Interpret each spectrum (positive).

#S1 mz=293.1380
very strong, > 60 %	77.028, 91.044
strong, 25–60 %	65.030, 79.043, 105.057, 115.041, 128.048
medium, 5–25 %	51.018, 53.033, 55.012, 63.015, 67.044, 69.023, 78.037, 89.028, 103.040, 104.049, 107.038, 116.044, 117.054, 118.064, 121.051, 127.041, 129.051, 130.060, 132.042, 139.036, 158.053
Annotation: Ion formula probably C16H21O5+. A better scan would help confirm this. Much of the strong signal is not assigned to this ion. It comes off at 1.6 min.

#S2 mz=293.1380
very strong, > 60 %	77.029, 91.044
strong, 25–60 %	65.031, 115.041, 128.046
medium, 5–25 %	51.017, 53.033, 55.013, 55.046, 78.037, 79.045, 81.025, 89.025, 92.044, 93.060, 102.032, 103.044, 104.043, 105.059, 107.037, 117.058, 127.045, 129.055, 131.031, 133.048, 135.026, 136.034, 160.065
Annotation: Ion formula probably C16H21O5+. A better scan would help confirm this. Much of the strong signal is not assigned to this ion. It comes off at 1.6 min.

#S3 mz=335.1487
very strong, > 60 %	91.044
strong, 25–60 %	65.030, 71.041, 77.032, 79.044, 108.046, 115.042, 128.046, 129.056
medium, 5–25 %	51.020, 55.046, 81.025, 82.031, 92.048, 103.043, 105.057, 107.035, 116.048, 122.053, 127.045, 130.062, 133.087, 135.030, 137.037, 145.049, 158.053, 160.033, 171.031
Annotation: Ion formula probably C18H23O6+. A better scan would help confirm this. Much of the strong signal is not assigned to this ion. It comes off at 1.6 min.

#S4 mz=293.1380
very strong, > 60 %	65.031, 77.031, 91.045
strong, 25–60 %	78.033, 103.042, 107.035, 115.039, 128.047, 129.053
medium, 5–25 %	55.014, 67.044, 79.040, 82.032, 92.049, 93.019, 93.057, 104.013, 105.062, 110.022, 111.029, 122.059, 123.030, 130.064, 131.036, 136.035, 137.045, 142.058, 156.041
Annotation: Ion formula probably C16H21O5+. A better scan would help confirm this. Much of the strong signal is not assigned to this ion. It comes off at 1.6 min.

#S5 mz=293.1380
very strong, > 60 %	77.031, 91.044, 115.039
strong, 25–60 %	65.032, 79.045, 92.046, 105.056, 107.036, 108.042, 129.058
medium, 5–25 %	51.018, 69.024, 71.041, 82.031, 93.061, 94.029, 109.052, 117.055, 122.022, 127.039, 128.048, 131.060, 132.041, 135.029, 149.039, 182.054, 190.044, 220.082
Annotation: Ion formula probably C16H21O5+. A better scan would help confirm this. Much of the strong signal is not assigned to this ion. It comes off at 1.6 min.

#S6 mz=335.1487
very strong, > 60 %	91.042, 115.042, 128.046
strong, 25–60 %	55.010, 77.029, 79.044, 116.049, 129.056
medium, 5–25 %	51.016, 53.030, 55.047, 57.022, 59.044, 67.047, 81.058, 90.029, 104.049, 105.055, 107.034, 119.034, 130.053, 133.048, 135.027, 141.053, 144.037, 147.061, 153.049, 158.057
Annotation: Ion formula probably C18H23O6+. A better scan would help confirm this. Much of the strong signal is not assigned to this ion. It comes off at 1.6 min.

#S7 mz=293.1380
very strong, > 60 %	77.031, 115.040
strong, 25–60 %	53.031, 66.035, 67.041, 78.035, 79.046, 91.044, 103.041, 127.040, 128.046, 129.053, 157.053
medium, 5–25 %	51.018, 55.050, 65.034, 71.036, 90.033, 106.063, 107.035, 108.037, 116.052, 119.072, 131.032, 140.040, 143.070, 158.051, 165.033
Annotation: Ion formula probably C16H21O5+. A better scan would help confirm this. Much of the strong signal is not assigned to this ion. It comes off at 1.6 min.

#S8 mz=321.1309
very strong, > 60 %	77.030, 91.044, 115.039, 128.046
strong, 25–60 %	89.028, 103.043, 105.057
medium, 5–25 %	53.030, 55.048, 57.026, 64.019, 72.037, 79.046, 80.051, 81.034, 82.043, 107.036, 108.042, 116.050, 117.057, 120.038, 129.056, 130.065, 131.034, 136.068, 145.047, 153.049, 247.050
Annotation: Ion formula probably C17H21O6+. A better scan would help confirm this. Much of the strong signal is not assigned to this ion. It comes off at 1.6 min.

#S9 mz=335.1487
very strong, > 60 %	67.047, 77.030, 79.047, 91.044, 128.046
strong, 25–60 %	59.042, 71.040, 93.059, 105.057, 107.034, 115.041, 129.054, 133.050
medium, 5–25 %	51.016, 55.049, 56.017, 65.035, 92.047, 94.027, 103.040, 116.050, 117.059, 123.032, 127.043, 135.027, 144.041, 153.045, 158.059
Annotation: Ion formula probably C18H23O6+. A better scan would help confirm this. Much of the strong signal is not assigned to this ion. It comes off at 1.6 min.

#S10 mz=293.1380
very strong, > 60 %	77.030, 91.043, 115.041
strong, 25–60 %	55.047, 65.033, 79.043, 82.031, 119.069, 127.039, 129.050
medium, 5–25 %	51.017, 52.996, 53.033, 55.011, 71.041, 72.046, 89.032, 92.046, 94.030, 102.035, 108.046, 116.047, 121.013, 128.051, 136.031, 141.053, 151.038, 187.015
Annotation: Ion formula probably C16H21O5+. A better scan would help confirm this. Much of the strong signal is not assigned to this ion. It comes off at 1.6 min.

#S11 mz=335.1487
very strong, > 60 %	77.036, 79.054 [C6H7+], 115.054 [C9H7+], 128.059
strong, 25–60 %	56.025, 65.040 [C5H5+], 78.042, 80.057, 91.053 [C7H7+], 95.048 [C6H7O+], 103.055 [C8H7+], 105.069 [C8H9+], 125.056
medium, 5–25 %	57.026, 67.054 [C5H7+], 81.034 [C5H5O+], 92.062, 107.045, 117.068 [C9H9+], 127.051, 129.066, 132.065, 143.087 [C11H11+], 149.061, 154.077, 157.063 [C11H9O+], 158.090, 165.065
Annotation: Ion formula probably C18H23O6+. Estimated probability 0.59. It comes off at 1.6 min.

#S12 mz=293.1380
very strong, > 60 %	77.039 [C6H5+], 79.055 [C6H7+], 91.054 [C7H7+], 115.053 [C9H7+]
strong, 25–60 %	65.038 [C5H5+], 71.049 [C4H7O+], 85.026, 93.070 [C7H9+], 103.054 [C8H7+], 107.048 [C7H7O+], 128.062
medium, 5–25 %	52.029, 53.039 [C4H5+], 55.054 [C4H7+], 82.036, 89.039 [C7H5+], 105.072, 109.047, 118.045, 119.040, 120.088, 122.061, 129.068 [C10H9+], 136.047, 139.049, 160.047, 187.037, 245.080 [C14H13O4+ loss of C2H8O]
Annotation: Likely formula C16H20O5 ([M+H]+, ion C16H21O5+). Estimated probability 0.81. It comes off at 1.6 min.

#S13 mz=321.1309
very strong, > 60 %	77.038 [C6H5+], 91.053 [C7H7+]
strong, 25–60 %	103.055 [C8H7+], 105.072, 115.053 [C9H7+], 117.066, 128.061, 129.066
medium, 5–25 %	53.038 [C4H5+], 55.054 [C4H7+], 65.038 [C5H5+], 67.015, 69.031, 71.048 [C4H7O+], 78.040, 79.053 [C6H7+], 81.035 [C5H5O+], 93.063, 107.046, 116.054, 119.086 [C9H11+], 127.049, 127.954, 141.067, 145.063, 147.083, 150.085, 153.066
Annotation: Ion formula probably C17H21O6+. Estimated probability 0.61. It comes off at 1.6 min.

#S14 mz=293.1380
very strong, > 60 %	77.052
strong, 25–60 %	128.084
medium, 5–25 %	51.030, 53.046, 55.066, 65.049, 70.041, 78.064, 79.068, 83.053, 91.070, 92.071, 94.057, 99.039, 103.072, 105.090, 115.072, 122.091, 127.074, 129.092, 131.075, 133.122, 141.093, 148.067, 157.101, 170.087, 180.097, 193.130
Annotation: Ion formula probably C16H21O5+. A better scan would help confirm this. Much of the strong signal is not assigned to this ion. It comes off at 1.6 min.

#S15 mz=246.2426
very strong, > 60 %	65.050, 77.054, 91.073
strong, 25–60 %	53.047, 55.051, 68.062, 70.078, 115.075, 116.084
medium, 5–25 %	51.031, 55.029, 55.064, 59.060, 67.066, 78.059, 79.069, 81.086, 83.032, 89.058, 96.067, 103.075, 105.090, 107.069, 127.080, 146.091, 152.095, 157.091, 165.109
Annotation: Ion formula probably C14H32NO2+. A better scan would help confirm this. Much of the strong signal is not assigned to this ion. It comes off at 1.6 min.

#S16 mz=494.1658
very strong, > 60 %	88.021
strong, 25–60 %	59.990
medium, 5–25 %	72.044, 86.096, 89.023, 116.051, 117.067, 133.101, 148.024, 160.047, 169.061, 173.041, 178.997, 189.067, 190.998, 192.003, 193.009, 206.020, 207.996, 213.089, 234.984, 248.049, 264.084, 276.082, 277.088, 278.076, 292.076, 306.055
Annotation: Fragments with one fitting formula: 86.096 C5H12N+, 72.044 C3H6NO+. It comes off at 1.6 min.

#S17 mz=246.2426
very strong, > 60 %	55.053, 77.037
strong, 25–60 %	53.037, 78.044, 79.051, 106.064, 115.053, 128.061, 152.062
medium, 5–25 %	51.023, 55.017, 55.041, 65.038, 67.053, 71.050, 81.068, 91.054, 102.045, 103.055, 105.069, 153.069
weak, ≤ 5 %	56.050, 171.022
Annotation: Ion formula probably C14H32NO2+. A better scan would help confirm this. It comes off at 1.6 min.

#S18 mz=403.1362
very strong, > 60 %	91.051, 103.050, 105.069 [C8H9+], 127.051, 129.073
strong, 25–60 %	65.037, 68.023, 93.028, 97.026 [C3H6NaO2+], 104.053, 115.051, 161.053
medium, 5–25 %	69.033 [C4H5O+], 81.033 [C5H5O+], 95.051, 107.046 [C5H8NaO+], 109.068, 117.068, 133.103, 136.969, 137.059 [C8H9O2+], 144.054, 159.081 [C11H11O+], 162.063, 168.075, 175.071, 197.105, 329.151
Annotation: Ion formula probably C19H24NaO8+. Another ion of the same compound would help confirm this. Estimated probability 0.50. It comes off at 1.6 min.

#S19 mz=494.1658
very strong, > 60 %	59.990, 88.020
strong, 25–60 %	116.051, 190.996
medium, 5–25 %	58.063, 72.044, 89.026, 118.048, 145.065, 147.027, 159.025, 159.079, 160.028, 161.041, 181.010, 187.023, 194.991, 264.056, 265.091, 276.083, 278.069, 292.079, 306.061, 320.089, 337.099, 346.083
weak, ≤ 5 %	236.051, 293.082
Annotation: Fragments with one fitting formula: 118.048 C4H8NO3+, 72.044 C3H6NO+. It comes off at 1.7 min.

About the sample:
Organism or sample type: Antarctic bacteria
Instrument: Agilent QTOF
Study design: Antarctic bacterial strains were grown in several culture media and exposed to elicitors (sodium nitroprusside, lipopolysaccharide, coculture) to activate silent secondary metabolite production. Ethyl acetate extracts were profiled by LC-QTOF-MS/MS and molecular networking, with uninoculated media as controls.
Medium: ES
Title: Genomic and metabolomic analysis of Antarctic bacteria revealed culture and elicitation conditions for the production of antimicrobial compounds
